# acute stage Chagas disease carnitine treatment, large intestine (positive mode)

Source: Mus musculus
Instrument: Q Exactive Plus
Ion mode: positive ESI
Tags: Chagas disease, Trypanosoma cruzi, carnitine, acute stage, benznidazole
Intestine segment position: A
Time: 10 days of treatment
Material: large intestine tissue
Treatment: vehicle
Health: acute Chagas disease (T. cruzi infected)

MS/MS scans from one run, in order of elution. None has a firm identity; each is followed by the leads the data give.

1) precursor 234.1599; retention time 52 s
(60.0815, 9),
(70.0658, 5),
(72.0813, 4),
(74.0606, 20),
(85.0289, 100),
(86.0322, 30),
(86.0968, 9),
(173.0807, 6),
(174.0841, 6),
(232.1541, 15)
Fragments with one fitting formula: 86.0968 C5H12N+, 74.0606 C3H8NO+, 70.0658 C4H8N+, 60.0815 C3H10N+. No confident formula. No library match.

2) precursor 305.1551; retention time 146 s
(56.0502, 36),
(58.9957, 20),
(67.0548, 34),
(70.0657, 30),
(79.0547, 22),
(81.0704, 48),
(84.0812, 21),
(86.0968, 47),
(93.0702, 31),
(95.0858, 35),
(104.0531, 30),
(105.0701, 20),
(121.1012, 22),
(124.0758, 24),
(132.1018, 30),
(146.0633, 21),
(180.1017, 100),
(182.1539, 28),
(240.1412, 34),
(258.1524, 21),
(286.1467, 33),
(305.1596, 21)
Fragments with one fitting formula: 121.1012 C9H13+, 105.0701 C8H9+, 95.0858 C7H11+, 93.0702 C7H9+, 86.0968 C5H12N+, 84.0812 C5H10N+, 81.0704 C6H9+, 79.0547 C6H7+, 70.0657 C4H8N+, 67.0548 C5H7+, 56.0502 C3H6N+. No confident formula. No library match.

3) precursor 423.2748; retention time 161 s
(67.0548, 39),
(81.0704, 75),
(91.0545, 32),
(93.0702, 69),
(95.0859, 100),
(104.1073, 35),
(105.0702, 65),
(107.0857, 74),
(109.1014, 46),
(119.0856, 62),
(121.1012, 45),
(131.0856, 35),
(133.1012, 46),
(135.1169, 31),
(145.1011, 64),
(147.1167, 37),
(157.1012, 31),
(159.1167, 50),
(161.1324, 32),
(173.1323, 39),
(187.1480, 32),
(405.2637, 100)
Losses from the precursor: H2O to 405.2637. Fragments with one fitting formula: 173.1323 C13H17+, 161.1324 C12H17+, 159.1167 C12H15+, 157.1012 C12H13+, 147.1167 C11H15+, 145.1011 C11H13+, 135.1169 C10H15+, 133.1012 C10H13+, 131.0856 C10H11+, 121.1012 C9H13+, 119.0856 C9H11+, 109.1014 C8H13+, 107.0857 C8H11+, 105.0702 C8H9+, 104.1073 C5H14NO+, 95.0859 C7H11+, 93.0702 C7H9+, 91.0545 C7H7+, 81.0704 C6H9+, 67.0548 C5H7+. Candidate ion formulas, none certain: C25H35N4O2+, score 0.18. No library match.

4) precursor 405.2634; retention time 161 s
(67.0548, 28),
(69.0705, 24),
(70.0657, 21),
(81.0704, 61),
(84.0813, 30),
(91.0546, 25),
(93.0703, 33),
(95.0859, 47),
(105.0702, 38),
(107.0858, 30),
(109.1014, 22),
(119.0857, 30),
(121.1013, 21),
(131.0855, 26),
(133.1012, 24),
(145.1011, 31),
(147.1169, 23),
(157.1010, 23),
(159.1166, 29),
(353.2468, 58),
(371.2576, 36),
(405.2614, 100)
Fragments with one fitting formula: 159.1166 C12H15+, 157.1010 C12H13+, 147.1169 C11H15+, 145.1011 C11H13+, 133.1012 C10H13+, 131.0855 C10H11+, 121.1013 C9H13+, 119.0857 C9H11+, 109.1014 C8H13+, 107.0858 C8H11+, 105.0702 C8H9+, 95.0859 C7H11+, 93.0703 C7H9+, 91.0546 C7H7+, 84.0813 C5H10N+, 81.0704 C6H9+, 70.0657 C4H8N+, 69.0705 C5H9+, 67.0548 C5H7+. No confident formula. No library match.

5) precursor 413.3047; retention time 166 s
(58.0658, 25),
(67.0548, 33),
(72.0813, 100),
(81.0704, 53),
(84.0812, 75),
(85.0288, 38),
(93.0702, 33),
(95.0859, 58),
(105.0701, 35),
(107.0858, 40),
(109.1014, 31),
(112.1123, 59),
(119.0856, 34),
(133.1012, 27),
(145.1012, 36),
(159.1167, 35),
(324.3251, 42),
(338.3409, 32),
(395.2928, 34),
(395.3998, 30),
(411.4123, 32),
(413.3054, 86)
Fragments with one fitting formula: 159.1167 C12H15+, 145.1012 C11H13+, 133.1012 C10H13+, 119.0856 C9H11+, 112.1123 C7H14N+, 109.1014 C8H13+, 107.0858 C8H11+, 105.0701 C8H9+, 95.0859 C7H11+, 93.0702 C7H9+, 85.0288 C4H5O2+, 84.0812 C5H10N+, 81.0704 C6H9+, 72.0813 C4H10N+, 67.0548 C5H7+, 58.0658 C3H8N+. No confident formula. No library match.

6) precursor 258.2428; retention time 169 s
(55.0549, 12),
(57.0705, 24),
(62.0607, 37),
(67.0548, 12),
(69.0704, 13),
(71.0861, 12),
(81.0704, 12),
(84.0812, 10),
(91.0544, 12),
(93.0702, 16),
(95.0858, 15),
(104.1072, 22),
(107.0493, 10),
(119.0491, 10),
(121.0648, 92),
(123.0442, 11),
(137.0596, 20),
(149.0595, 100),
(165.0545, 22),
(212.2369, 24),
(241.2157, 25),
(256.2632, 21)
Ion formula C15H32NO2+; adduct and structure open.

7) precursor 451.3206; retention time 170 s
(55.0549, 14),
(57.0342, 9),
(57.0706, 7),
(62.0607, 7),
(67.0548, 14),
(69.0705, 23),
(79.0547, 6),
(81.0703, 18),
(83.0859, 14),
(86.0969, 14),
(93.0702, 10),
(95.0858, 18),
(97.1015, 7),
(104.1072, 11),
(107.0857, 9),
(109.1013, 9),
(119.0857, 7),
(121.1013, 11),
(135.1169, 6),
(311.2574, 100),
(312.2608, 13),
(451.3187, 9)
Fragments with one fitting formula: 135.1169 C10H15+, 121.1013 C9H13+, 119.0857 C9H11+, 109.1013 C8H13+, 107.0857 C8H11+, 104.1072 C5H14NO+, 97.1015 C7H13+, 95.0858 C7H11+, 93.0702 C7H9+, 86.0969 C5H12N+, 83.0859 C6H11+, 81.0703 C6H9+, 79.0547 C6H7+, 69.0705 C5H9+, 67.0548 C5H7+, 62.0607 C2H8NO+, 57.0706 C4H9+, 57.0342 C3H5O+, 55.0549 C4H7+. No confident formula. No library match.

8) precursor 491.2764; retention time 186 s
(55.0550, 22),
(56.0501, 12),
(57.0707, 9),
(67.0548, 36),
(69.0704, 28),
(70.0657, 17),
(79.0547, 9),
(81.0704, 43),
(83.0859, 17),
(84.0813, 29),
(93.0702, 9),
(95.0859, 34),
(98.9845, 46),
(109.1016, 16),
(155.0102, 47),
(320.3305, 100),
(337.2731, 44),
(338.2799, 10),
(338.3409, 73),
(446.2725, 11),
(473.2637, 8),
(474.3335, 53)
Fragments with one fitting formula: 109.1016 C8H13+, 95.0859 C7H11+, 93.0702 C7H9+, 84.0813 C5H10N+, 83.0859 C6H11+, 81.0704 C6H9+, 79.0547 C6H7+, 70.0657 C4H8N+, 69.0704 C5H9+, 67.0548 C5H7+, 57.0707 C4H9+, 56.0501 C3H6N+, 55.0550 C4H7+. No confident formula. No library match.

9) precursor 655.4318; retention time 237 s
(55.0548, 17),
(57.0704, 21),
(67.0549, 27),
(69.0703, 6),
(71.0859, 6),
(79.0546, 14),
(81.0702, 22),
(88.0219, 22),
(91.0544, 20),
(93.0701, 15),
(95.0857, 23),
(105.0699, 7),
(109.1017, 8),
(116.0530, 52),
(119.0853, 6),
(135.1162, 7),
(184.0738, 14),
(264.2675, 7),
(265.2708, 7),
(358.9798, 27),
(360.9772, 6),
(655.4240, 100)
Fragments with one fitting formula: 119.0853 C9H11+, 109.1017 C8H13+, 105.0699 C8H9+, 95.0857 C7H11+, 93.0701 C7H9+, 91.0544 C7H7+, 81.0702 C6H9+, 79.0546 C6H7+, 71.0859 C5H11+, 69.0703 C5H9+, 67.0549 C5H7+, 57.0704 C4H9+, 55.0548 C4H7+. No confident formula. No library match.

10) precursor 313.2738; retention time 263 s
(55.0548, 11) "C4H7+",
(57.0341, 20) "C3H5O+",
(57.0706, 50) "C4H9+",
(60.0815, 4),
(67.0550, 9) "C5H7+",
(69.0702, 11) "C5H9+",
(69.9697, 18),
(71.0861, 37) "C5H11+",
(80.0795, 2),
(81.0702, 15) "C6H9+",
(83.0857, 15) "C6H11+",
(85.1015, 15) "C6H13+",
(91.0544, 4) "C7H7+",
(95.0858, 22) "C7H11+",
(96.0888, 3),
(97.1014, 3) "C7H13+",
(109.1014, 4) "C8H13+",
(123.1165, 3) "C9H15+ (C10H22O3 lost)",
(179.2248, 3),
(237.9105, 3),
(257.2469, 4) "C16H33O2+ (C3H4O lost)",
(313.2726, 100) "precursor"
Tentatively the lipid MG 16:0 (C19H38O4, [M+H-H2O]+).

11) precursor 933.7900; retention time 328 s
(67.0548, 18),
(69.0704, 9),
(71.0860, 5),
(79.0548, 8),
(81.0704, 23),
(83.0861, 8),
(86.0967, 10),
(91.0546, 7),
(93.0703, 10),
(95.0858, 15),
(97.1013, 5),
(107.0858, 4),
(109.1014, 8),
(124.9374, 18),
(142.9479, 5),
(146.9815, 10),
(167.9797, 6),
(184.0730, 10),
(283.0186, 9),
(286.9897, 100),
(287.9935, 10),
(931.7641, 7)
Fragments with one fitting formula: 109.1014 C8H13+, 95.0858 C7H11+, 93.0703 C7H9+, 91.0546 C7H7+, 86.0967 C5H12N+, 83.0861 C6H11+, 81.0704 C6H9+, 79.0548 C6H7+, 69.0704 C5H9+, 67.0548 C5H7+. No confident formula. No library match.

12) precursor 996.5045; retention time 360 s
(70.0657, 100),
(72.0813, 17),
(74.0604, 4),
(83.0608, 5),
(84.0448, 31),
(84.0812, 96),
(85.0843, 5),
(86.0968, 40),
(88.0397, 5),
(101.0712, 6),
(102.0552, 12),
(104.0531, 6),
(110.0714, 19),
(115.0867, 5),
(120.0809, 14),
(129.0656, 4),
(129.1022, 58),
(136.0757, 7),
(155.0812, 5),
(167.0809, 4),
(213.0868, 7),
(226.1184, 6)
Fragments with one fitting formula: 120.0809 C8H10N+, 102.0552 C4H8NO2+, 101.0712 C4H9N2O+, 86.0968 C5H12N+, 84.0812 C5H10N+, 84.0448 C4H6NO+, 83.0608 C4H7N2+, 72.0813 C4H10N+, 70.0657 C4H8N+. No confident formula. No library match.

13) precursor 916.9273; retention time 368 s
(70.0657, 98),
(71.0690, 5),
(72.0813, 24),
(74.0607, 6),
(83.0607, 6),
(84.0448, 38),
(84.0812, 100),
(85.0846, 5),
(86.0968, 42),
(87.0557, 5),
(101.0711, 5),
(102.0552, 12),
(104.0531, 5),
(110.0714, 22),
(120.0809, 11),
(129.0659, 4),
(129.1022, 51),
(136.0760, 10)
Fragments with one fitting formula: 120.0809 C8H10N+, 102.0552 C4H8NO2+, 101.0711 C4H9N2O+, 86.0968 C5H12N+, 84.0812 C5H10N+, 84.0448 C4H6NO+, 83.0607 C4H7N2+, 74.0607 C3H8NO+, 72.0813 C4H10N+, 70.0657 C4H8N+. No confident formula. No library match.

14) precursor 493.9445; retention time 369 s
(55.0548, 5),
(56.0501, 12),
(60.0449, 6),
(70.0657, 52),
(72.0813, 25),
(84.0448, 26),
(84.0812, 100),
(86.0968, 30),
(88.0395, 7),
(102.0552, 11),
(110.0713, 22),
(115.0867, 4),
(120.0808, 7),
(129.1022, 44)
Fragments with one fitting formula: 120.0808 C8H10N+, 110.0713 C5H8N3+, 102.0552 C4H8NO2+, 88.0395 C3H6NO2+, 86.0968 C5H12N+, 84.0812 C5H10N+, 84.0448 C4H6NO+, 72.0813 C4H10N+, 70.0657 C4H8N+, 60.0449 C2H6NO+, 56.0501 C3H6N+. No confident formula. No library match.

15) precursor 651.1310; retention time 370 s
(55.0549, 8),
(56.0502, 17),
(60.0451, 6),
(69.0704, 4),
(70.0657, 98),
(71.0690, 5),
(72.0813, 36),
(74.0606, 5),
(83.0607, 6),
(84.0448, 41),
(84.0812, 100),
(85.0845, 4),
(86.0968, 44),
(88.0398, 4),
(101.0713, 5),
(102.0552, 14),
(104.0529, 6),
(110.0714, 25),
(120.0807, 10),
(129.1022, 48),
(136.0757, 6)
Fragments with one fitting formula: 120.0807 C8H10N+, 102.0552 C4H8NO2+, 101.0713 C4H9N2O+, 86.0968 C5H12N+, 84.0812 C5H10N+, 84.0448 C4H6NO+, 83.0607 C4H7N2+, 74.0606 C3H8NO+, 72.0813 C4H10N+, 70.0657 C4H8N+, 60.0451 C2H6NO+, 56.0502 C3H6N+, 55.0549 C4H7+. No confident formula. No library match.

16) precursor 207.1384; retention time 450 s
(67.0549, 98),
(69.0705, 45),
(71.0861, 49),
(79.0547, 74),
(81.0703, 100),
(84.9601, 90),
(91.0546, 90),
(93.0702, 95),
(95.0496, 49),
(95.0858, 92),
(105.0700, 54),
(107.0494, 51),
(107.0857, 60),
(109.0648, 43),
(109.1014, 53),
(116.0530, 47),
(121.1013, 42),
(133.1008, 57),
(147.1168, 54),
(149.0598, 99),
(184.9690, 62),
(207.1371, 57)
Losses from the precursor: C2H4O2 to 147.1168. Fragments with one fitting formula: 147.1168 C11H15+, 133.1008 C10H13+, 121.1013 C9H13+, 109.1014 C8H13+, 107.0857 C8H11+, 105.0700 C8H9+, 95.0858 C7H11+, 93.0702 C7H9+, 91.0546 C7H7+, 81.0703 C6H9+, 79.0547 C6H7+, 71.0861 C5H11+, 69.0705 C5H9+, 67.0549 C5H7+. No confident formula. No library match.
